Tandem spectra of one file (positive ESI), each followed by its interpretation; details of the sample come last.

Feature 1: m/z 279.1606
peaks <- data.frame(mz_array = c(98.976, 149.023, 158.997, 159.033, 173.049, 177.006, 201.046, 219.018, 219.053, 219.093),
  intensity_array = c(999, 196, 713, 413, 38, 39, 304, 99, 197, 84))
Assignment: Probably not a sample metabolite as such: calcium adduct ion, CaC13H28O2Na+. (p = 0.75). Eluted at 1128 s.

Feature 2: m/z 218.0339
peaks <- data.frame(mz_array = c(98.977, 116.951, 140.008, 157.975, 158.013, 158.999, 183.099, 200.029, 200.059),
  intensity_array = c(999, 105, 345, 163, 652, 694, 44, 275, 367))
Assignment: Neutral losses: C2H4O2 to 158.013. Eluted at 1127 s.

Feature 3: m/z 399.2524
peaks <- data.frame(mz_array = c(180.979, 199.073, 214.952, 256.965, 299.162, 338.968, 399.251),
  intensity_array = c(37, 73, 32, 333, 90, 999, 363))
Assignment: Tentative composition C18H40O7P+. Some main peaks are unassigned, so the spectrum may be mixed. Eluted at 1130 s.

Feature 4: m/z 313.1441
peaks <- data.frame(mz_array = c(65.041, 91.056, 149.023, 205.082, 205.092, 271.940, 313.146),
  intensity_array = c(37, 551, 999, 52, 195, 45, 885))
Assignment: Likely Benzyl butyl phthalate, CCCCOC(=O)c1ccccc1C(=O)OCc1ccccc1 or a close isomer (C19H20O4, [M+H]+). (p = 0.80). Eluted at 1122 s.
Assigned peaks: 91.056 C7H7+ | 149.023 C8H5O3+ loss of C11H16O | 313.146 precursor
Structure candidates for C19H20O4 [M+H]+, most likely first: Benzyl butyl phthalate, CCCCOC(=O)c1ccccc1C(=O)OCc1ccccc1 (44%) | something else (56%)

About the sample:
This injection: material: lipid standards; run type: standard; method: positive ion mode
Study: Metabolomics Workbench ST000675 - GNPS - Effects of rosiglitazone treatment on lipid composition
Tags: Metabolomics Workbench, ST000675, MS analysis
